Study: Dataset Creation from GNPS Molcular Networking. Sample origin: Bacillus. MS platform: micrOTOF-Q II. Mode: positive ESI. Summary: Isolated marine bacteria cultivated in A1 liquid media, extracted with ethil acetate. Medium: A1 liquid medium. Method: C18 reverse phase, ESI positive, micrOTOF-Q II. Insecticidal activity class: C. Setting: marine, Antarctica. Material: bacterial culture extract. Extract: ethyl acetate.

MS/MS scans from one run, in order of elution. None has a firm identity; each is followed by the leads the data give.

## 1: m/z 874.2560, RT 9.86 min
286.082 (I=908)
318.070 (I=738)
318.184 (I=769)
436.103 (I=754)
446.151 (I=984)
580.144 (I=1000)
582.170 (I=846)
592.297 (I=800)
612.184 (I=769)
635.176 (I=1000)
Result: [M+Na]+ of C38H41N7O16; a weak lead is Bacillibactin E, CC1OC(=O)C(NC(=O)CNC(=O)c2cccc(O)c2O)C(C)OC(=O)C(NC(=O)CNC(=O)c2cccc(O)c2O)C(C)OC(=O)C1NC(=O)CNC(=O)c1cccnc1 or something close to it. This ion alone may not settle the call.

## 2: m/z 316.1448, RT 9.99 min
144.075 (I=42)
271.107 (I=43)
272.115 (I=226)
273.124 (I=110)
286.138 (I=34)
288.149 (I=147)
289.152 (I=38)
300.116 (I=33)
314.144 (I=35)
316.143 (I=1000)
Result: Ion formula probably C20H18N3O+.
Fragment ions: 272.115 = C18H14N3+; 288.149 = C19H18N3+; 316.143 = C20H18N3O+ (precursor)

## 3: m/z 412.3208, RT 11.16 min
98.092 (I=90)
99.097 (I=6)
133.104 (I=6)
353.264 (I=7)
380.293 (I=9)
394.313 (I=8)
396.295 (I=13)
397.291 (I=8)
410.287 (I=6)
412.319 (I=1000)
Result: The ion is C27H42NO2+. A better scan would help confirm this.

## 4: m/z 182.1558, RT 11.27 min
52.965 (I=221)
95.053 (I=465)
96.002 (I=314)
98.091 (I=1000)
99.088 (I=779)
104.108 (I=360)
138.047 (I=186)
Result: Losses from the precursor: C6H6 to 104.108. By mass alone: 104.108 C5H14NO+. Often a marker: 104.108 (choline); isomers are possible.

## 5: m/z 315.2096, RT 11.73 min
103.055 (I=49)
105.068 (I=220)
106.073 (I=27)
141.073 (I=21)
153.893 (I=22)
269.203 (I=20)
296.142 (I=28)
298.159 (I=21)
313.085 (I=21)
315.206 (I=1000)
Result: Candidate ion formulas, none certain: C19H27N2O2+, score 0.16; C16H31N2O2S+, score 0.16.

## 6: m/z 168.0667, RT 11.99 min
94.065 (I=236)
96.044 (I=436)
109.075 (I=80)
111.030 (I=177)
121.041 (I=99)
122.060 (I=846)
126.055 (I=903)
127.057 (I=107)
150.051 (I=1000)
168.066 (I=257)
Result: Ion formula probably C8H10NO3+.
Fragment ions: 94.065 = C6H8N+; 96.044 = C5H6NO+; 122.060 = C7H8NO+; 126.055 = C6H8NO2+; 168.066 = C8H10NO3+ (precursor)

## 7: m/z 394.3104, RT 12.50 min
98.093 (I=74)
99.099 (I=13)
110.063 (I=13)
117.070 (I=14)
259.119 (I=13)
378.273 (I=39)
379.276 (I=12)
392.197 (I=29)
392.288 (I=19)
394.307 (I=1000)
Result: Ion formula probably C27H40NO+. A better scan would help confirm this.

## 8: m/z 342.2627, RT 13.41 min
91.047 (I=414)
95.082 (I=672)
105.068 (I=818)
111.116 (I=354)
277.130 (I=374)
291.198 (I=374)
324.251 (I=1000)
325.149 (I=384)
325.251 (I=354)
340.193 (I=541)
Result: Ion formula probably C19H36NO4+. Some main peaks are unassigned, so the spectrum may be mixed.

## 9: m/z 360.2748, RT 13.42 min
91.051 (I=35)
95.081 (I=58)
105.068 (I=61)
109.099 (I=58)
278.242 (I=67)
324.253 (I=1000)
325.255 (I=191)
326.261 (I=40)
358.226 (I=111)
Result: Candidate ion formulas, none certain: C19H38NO5+, score 0.32. Losses from the precursor: 2 H2O to 324.253.

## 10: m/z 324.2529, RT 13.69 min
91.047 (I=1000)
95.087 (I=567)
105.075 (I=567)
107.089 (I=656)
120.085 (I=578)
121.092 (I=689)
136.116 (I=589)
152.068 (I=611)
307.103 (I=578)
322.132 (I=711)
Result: By mass alone: 95.087 C7H11+.

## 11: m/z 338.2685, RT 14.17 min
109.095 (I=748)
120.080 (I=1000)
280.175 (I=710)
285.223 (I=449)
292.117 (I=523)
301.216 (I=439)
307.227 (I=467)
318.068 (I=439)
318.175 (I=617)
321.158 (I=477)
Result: Ion formula probably C20H36NO3+. Some main peaks are unassigned, so the spectrum may be mixed.

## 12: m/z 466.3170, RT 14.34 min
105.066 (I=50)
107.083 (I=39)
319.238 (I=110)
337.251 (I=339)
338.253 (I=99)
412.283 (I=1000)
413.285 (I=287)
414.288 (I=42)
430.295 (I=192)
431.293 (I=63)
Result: [M+H]+ of C26H43NO6; best candidate, uncertain: glycocholic acid, CC(CCC(=O)NCC(=O)O)C1CCC2C3C(O)CC4CC(O)CCC4(C)C3CC(O)C12C. Likely class: Steroids and steroid derivatives.
Fragment ions: 319.238 = C24H31+; 337.251 = C24H33O+; 412.283 = C26H38NO3+; 430.295 = C26H40NO4+
Ranked candidates for C26H43NO6 [M+H]+: glycocholic acid, CC(CCC(=O)NCC(=O)O)C1CCC2C3C(O)CC4CC(O)CCC4(C)C3CC(O)C12C 0.52; CC(CCC(=O)NCC(=O)O)C1CCC2C3(O)CCC4CC(O)CCC4(C)C3CC(O)C12C 0.12; other 0.36

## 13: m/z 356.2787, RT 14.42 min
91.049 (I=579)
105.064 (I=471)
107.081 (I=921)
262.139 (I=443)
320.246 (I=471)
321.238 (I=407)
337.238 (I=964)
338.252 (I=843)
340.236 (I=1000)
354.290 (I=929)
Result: Losses from the precursor: H2O + NH3 to 321.238. By mass alone: 105.064 C3H9N2O2+.

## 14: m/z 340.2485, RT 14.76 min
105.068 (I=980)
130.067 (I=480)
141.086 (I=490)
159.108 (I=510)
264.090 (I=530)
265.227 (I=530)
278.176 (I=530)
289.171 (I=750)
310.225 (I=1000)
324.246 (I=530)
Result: Ion formula probably C19H34NO4+. Some main peaks are unassigned, so the spectrum may be mixed.

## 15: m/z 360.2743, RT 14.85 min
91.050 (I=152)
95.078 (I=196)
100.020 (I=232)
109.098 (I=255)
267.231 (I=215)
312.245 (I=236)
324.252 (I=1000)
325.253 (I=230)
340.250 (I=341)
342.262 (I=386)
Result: Ion formula probably C19H38NO5+. A better scan would help confirm this.

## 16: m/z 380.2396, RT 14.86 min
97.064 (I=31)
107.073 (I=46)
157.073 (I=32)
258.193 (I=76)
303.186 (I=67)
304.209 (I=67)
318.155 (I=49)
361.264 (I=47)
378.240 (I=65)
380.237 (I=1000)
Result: No confident match or formula.

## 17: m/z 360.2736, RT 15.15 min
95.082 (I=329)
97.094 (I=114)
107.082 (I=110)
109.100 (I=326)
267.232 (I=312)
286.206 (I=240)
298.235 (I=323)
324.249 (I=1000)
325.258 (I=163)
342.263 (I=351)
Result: Ion formula probably C19H38NO5+. A better scan would help confirm this.
Fragment ions: 109.100 = C8H13+; 267.232 = C17H31O2+; 298.235 = C17H32NO3+; 324.249 = C19H34NO3+; 342.263 = C19H36NO4+

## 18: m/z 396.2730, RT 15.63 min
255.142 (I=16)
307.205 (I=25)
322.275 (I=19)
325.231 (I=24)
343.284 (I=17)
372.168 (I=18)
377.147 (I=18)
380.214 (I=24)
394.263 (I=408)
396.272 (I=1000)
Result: Ion formula probably C20H39NNaO5+. This ion alone may not settle the call.

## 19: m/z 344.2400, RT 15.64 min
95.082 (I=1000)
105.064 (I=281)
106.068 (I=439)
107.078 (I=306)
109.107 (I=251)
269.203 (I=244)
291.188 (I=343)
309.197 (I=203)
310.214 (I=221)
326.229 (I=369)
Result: Ion formula probably C18H34NO5+. A better scan would help confirm this. Some main peaks are unassigned, so the spectrum may be mixed.

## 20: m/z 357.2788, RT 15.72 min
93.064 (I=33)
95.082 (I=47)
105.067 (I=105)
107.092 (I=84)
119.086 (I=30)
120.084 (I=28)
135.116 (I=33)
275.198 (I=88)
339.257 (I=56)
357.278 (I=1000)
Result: Ion formula probably C24H37O2+. This ion alone may not settle the call.

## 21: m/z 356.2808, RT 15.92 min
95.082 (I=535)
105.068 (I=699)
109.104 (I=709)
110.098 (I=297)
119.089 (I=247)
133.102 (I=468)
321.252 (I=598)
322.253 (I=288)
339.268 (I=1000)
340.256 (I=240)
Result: Ion formula probably C20H38NO4+. Some main peaks are unassigned, so the spectrum may be mixed.

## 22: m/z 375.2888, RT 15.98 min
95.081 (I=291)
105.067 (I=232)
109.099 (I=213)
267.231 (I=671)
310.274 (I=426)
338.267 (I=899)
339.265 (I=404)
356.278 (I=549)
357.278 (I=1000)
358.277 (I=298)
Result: The ion is C24H39O3+. Some main peaks are unassigned, so the spectrum may be mixed.

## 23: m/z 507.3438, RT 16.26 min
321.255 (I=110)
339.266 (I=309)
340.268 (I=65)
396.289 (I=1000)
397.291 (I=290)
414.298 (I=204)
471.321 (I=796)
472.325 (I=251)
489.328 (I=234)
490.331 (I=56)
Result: Likely formula C28H46N2O6 ([M+H]+, ion C28H47N2O6+). Likely class: Steroids and steroid derivatives.
Fragment ions: 321.255 = C19H33N2O2+; 396.289 = C26H38NO2+; 414.298 = C26H40NO3+; 471.321 = C28H43N2O4+; 489.328 = C28H45N2O5+

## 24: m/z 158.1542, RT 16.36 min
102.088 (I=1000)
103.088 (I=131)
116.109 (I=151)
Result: Ion formula probably C9H20NO+. Some main peaks are unassigned, so the spectrum may be mixed.

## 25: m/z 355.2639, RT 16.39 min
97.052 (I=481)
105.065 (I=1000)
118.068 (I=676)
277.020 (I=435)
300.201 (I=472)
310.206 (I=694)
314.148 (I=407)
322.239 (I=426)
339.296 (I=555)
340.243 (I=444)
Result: Losses from the precursor: C2H7N to 310.206.

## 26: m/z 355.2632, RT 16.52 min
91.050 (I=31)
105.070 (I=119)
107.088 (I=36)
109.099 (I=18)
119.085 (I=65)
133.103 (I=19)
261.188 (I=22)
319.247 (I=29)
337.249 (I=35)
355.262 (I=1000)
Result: Ion formula probably C24H35O2+.
Fragment ions: 105.070 = C8H9+; 109.099 = C8H13+; 119.085 = C9H11+; 337.249 = C24H33O+; 355.262 = C24H35O2+ (precursor)

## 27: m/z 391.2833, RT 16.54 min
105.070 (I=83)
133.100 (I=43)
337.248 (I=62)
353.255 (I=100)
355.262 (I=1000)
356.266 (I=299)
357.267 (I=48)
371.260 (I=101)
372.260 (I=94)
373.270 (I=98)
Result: [M+H-H2O]+ of C24H40O5; probably cholic acid, CC(CCC(=O)O)C1CCC2C3C(O)CC4CC(O)CCC4(C)C3CC(O)C12C or a near isomer. Likely class: Steroids and steroid derivatives.
Fragment ions: 105.070 = C8H9+; 133.100 = C10H13+; 337.248 = C24H33O+; 355.262 = C24H35O2+; 373.270 = C24H37O3+
Ranked candidates: Apocholic acid, CC(CCC(=O)O)C1CCC2=C3CCC4CC(O)CCC4(C)C3CC(O)C21C as [M+H]+ 0.30; cholic acid, CC(CCC(=O)O)C1CCC2C3C(O)CC4CC(O)CCC4(C)C3CC(O)C12C as [M+H-H2O]+ 0.17; 3a,7k-chenodeoxy-cholic-acid, CC(CCC(=O)O)C1CCC2C3C(=O)CC4CC(O)CCC4(C)C3CCC12C as [M+H]+ 0.08; 3beta-Hydroxy-11-oxo-5beta-cholan-24-oic Acid, CC(CCC(=O)O)C1CCC2C3CCC4CC(O)CCC4(C)C3C(=O)CC12C as [M+H]+ 0.06; other 0.39

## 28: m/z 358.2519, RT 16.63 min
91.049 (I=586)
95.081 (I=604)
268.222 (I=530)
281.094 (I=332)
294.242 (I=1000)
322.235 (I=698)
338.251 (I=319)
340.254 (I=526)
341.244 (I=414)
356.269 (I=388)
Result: Unknown.

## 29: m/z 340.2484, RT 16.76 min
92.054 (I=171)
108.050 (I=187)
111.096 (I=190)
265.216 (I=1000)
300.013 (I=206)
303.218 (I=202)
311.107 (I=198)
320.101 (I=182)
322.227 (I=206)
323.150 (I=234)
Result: Ion formula probably C19H34NO4+. Some main peaks are unassigned, so the spectrum may be mixed.

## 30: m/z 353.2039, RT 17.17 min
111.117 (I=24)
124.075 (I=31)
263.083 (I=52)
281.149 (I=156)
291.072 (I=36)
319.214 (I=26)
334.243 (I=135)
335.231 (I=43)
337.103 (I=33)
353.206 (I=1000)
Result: Losses from the precursor: H2S to 319.214. By mass alone: 111.117 C8H15+.

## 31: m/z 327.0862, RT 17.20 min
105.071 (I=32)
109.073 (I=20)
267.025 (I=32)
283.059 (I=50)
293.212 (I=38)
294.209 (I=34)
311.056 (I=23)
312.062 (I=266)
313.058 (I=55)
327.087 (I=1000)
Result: Ion formula probably C18H15O6+.
Fragment ions: 105.071 = C8H9+; 283.059 = C16H11O5+; 311.056 = C17H11O6+; 327.087 = C18H15O6+ (precursor)

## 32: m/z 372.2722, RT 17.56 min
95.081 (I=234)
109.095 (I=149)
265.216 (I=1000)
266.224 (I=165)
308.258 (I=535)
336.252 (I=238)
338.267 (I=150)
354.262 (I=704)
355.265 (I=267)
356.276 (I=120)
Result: Likely formula C20H37NO5 ([M+H]+, ion C20H38NO5+).
Fragment ions: 265.216 = C17H29O2+; 308.258 = C19H34NO2+; 336.252 = C20H34NO3+; 354.262 = C20H36NO4+

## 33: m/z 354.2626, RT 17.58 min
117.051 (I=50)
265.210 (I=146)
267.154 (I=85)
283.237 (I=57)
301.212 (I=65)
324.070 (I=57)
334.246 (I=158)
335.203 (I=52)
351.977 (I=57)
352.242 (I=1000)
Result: Ion formula probably C20H36NO4+. This ion alone may not settle the call. Some main peaks are unassigned, so the spectrum may be mixed.

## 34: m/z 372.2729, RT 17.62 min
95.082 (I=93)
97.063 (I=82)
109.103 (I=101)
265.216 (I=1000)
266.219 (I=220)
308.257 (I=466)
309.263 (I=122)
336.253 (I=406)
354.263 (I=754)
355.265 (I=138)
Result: Likely formula C20H37NO5 ([M+H]+, ion C20H38NO5+).
Fragment ions: 97.063 = C6H9O+; 109.103 = C8H13+; 265.216 = C17H29O2+; 308.257 = C19H34NO2+; 336.253 = C20H34NO3+; 354.263 = C20H36NO4+
